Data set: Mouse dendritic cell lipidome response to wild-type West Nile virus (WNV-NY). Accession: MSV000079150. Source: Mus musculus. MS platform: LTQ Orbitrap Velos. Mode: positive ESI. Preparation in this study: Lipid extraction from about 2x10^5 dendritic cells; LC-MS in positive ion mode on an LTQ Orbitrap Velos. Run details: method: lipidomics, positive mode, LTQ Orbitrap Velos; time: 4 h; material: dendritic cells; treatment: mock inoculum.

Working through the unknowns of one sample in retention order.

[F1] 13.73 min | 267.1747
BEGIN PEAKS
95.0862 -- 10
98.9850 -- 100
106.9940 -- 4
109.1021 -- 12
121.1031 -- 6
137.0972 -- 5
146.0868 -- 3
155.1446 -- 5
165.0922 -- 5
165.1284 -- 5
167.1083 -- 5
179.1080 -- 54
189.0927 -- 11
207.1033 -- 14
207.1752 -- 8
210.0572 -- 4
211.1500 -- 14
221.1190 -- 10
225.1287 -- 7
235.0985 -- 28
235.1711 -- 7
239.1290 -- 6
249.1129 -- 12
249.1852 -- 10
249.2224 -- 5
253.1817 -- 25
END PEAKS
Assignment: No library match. No confident formula. Low-mass fragments fit 165.1284 C11H17O+, 109.1021 C8H13+, 95.0862 C7H11+.

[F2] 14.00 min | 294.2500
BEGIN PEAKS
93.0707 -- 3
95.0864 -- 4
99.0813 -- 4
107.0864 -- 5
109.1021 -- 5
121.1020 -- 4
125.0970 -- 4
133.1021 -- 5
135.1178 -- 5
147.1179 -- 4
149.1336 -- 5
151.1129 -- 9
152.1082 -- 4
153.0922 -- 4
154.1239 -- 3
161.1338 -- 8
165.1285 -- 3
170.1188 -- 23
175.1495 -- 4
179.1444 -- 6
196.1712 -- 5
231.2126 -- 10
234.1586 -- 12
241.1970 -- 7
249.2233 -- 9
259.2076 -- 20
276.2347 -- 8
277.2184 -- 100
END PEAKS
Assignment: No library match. No confident formula.

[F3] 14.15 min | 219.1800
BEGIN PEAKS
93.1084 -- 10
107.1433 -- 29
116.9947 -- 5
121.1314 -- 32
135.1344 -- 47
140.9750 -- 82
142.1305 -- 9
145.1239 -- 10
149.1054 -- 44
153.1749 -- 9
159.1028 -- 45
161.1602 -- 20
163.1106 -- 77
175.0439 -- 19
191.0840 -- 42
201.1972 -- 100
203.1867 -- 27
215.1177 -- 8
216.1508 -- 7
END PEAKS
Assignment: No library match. No confident formula.

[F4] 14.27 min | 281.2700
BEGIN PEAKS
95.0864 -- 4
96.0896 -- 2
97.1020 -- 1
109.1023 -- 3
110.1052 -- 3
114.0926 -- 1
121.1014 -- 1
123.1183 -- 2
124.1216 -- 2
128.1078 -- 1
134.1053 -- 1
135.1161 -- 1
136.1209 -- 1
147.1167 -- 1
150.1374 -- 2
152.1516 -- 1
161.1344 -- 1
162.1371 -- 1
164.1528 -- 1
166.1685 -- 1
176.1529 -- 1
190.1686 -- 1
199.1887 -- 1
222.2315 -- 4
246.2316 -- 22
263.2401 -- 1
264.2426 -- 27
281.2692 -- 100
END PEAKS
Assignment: The ion is C18H34NO+. What was isolated is the M+1 isotope of that ion.

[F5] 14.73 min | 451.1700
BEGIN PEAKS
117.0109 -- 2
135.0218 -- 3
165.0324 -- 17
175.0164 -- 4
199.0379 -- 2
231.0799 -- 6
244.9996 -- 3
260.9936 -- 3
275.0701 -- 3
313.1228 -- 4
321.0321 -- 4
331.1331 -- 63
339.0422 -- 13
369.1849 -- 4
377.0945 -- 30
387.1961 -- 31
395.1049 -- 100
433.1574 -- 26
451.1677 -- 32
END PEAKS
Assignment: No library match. Tentative formulas, best first: C19H33O8P2+, score 0.20.

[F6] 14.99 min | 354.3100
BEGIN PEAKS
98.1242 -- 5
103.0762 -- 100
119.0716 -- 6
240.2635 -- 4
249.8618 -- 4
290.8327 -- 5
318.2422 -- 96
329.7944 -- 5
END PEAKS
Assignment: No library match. No confident formula. Low-mass fragments fit 119.0716 C5H11O3+, 103.0762 C5H11O2+.

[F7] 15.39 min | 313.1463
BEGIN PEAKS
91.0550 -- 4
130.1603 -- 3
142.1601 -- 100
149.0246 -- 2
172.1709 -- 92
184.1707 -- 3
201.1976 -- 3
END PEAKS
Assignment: Tentative composition C19H21O4+.

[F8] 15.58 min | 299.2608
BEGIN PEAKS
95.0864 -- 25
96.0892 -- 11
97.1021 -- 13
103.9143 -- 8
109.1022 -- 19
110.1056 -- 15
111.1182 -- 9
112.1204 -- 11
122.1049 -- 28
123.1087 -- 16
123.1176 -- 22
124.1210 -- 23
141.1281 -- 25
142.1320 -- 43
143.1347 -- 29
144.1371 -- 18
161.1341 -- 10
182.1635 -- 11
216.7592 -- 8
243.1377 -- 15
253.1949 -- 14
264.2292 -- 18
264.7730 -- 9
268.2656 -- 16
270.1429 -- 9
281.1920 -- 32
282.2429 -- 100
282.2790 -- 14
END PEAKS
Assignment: Tentative composition C18H35O3+.

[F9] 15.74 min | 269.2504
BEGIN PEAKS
93.0707 -- 6 = C7H9+
95.0864 -- 38 = C7H11+
97.1020 -- 24 = C7H13+
107.0865 -- 15 = C8H11+
109.1021 -- 100 = C8H13+
111.1178 -- 30 = C8H15+
121.1021 -- 26 = C9H13+
123.1178 -- 89 = C9H15+
125.0969 -- 6 = C8H13O+
125.1335 -- 7 = C9H17+
127.1128 -- 33 = C8H15O+
135.1179 -- 25 = C10H15+
137.1335 -- 52 = C10H17+
149.1336 -- 41
151.1494 -- 23 = C11H19+
155.1440 -- 12 = C10H19O+
163.1496 -- 28
165.1650 -- 8 = C12H21+
177.1652 -- 20
191.1810 -- 46 = C14H23+ (loss of C3H10O2)
193.1963 -- 16 = C14H25+ (loss of C3H8O2)
213.1294 -- 8
223.2074 -- 7 = C15H27O+ (loss of C2H6O)
227.1447 -- 10
233.2282 -- 31 = C17H29+ (loss of 2 H2O)
251.2025 -- 30
251.2398 -- 6 = C17H31O+ (loss of H2O)
269.2492 -- 74 = C17H33O2+ (precursor)
END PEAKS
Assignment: C17H33O2+; most likely C17H32O2 as [M+H]+. No structure assigned.

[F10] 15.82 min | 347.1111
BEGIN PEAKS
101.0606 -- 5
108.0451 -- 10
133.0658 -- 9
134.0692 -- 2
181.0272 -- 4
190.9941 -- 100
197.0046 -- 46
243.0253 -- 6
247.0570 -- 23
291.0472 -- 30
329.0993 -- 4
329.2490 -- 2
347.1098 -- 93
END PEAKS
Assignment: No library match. Tentative formulas, best first: C15H24O5PS+, score 0.25. Mass differences fit C4H8 to 291.0472. Low-mass fragments fit 108.0451 C6H6NO+.

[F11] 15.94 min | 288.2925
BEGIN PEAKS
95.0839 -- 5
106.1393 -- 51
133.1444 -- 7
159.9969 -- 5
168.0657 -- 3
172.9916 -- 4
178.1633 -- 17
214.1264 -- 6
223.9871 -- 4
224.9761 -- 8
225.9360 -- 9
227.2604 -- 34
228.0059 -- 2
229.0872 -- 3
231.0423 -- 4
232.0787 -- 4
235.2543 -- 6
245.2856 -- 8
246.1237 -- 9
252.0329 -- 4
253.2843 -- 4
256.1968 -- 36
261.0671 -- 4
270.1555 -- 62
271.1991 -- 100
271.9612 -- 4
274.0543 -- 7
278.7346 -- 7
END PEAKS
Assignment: Tentative composition C17H38NO2+. Some main peaks are unassigned, so the spectrum may be mixed.

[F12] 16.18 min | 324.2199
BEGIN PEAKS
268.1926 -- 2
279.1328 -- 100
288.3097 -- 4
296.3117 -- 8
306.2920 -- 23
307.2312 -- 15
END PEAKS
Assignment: Tentative composition C18H30NO4+. Some main peaks are unassigned, so the spectrum may be mixed.

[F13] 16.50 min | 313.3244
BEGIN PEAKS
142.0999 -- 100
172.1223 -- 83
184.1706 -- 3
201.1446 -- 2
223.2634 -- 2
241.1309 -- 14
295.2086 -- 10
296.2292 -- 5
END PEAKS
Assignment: The ion is C19H41N2O+. This scan alone may not settle the call. Some main peaks are unassigned, so the spectrum may be mixed.

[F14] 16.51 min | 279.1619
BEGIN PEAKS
93.0709 -- 5 = C7H9+
95.0864 -- 40 = C7H11+
107.0866 -- 11 = C8H11+
109.1021 -- 29 = C8H13+
121.1022 -- 16 = C9H13+
123.1179 -- 26 = C9H15+
124.0766 -- 12
127.1126 -- 5 = C8H15O+
135.1182 -- 17 = C10H15+
137.1336 -- 27 = C10H17+
141.1283 -- 7 = C9H17O+
147.1177 -- 5 = C11H15+
149.0246 -- 100 = C8H5O3+
149.1339 -- 9 = C11H17+
151.1495 -- 10 = C11H19+
153.1288 -- 7 = C10H17O+
161.1342 -- 5 = C12H17+
163.1498 -- 7 = C12H19+
173.1334 -- 7 = C13H17+
195.1423 -- 5
209.1558 -- 5 = C13H21O2+ (loss of C3H2O2)
219.2130 -- 5
223.1684 -- 5
233.2274 -- 8
243.2132 -- 10
244.2172 -- 8
261.2235 -- 37
262.2266 -- 26
END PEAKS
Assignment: C16H23O4+; most likely C16H22O4 as [M+H]+. No structure assigned. Likely class: Benzene and substituted derivatives.
Possible structures for C16H22O4 [M+H]+ (probability): 30% Dibutyl phthalate, CCCCOC(=O)c1ccccc1C(=O)OCCCC | 10% Diisobutyl phthalate, CC(C)COC(=O)c1ccccc1C(=O)OCC(C)C | 4% MEHP, CCCCC(CC)COC(=O)c1ccccc1C(=O)O | 56% other

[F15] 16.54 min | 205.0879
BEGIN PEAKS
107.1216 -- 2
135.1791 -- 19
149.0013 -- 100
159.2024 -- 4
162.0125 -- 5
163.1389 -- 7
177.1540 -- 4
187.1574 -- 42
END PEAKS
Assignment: Tentative composition C12H13O3+. This scan alone may not settle the call. Some main peaks are unassigned, so the spectrum may be mixed.

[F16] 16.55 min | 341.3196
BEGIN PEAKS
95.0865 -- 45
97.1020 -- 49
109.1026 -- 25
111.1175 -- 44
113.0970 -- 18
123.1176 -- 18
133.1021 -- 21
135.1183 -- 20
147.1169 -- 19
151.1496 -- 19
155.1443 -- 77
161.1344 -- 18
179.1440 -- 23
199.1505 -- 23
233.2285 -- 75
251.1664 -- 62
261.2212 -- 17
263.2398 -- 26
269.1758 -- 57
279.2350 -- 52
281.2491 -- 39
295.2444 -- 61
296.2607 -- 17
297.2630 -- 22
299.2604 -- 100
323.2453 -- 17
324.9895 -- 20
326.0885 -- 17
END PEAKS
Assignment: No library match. No confident formula. Mass differences fit C2H7N to 296.2607. Low-mass fragments fit 151.1496 C11H19+, 135.1183 C10H15+, 133.1021 C10H13+, 123.1176 C9H15+, 113.0970 C7H13O+, 111.1175 C8H15+, 109.1026 C8H13+, 97.1020 C7H13+, 95.0865 C7H11+.

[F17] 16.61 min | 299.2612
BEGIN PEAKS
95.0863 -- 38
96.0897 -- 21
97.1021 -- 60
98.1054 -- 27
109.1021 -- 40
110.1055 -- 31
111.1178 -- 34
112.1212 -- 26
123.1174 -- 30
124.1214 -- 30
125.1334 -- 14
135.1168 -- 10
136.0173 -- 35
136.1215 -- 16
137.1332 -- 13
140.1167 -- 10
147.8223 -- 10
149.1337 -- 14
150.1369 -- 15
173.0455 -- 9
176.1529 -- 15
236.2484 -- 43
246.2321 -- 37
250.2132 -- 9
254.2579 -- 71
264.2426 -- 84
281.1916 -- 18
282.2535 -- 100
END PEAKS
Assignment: Tentative composition C18H35O3+. Another ion of the same compound would help confirm this.

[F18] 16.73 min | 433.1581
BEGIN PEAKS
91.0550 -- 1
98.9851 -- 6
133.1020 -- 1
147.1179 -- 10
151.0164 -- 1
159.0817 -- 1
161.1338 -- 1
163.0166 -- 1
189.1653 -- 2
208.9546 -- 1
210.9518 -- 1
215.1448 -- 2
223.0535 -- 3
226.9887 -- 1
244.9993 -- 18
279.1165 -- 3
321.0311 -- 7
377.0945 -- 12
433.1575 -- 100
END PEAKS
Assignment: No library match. Tentative formulas, best first: C19H31O7P2+, score 0.40; C24H27NaO4P+, score 0.10. Mass differences fit C4H8 to 377.0945. Low-mass fragments fit 161.1338 C12H17+, 147.1179 C11H15+.

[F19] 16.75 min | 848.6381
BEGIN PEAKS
97.0653 -- 3
99.0812 -- 7 = C6H11O+
115.0762 -- 19 = C6H11O2+
117.0919 -- 100 = C6H13O2+
157.1235 -- 4 = C9H17O2+
175.1342 -- 29 = C9H19O3+
233.1764 -- 7 = C12H25O4+
END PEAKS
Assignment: Likely CC(O)COC(C)COC(C)COC(C)COC(C)COC(C)COC(C)COC(C)COC(C)COC(C)COC(C)COC(C)COC(C)COC(C)CO (C42H86O15, [M+NH4]+). Likely class: Organooxygen compounds.
Possible structures for C42H86O15 [M+NH4]+ (probability): 77% CC(O)COC(C)COC(C)COC(C)COC(C)COC(C)COC(C)COC(C)COC(C)COC(C)COC(C)COC(C)COC(C)COC(C)CO | 23% other
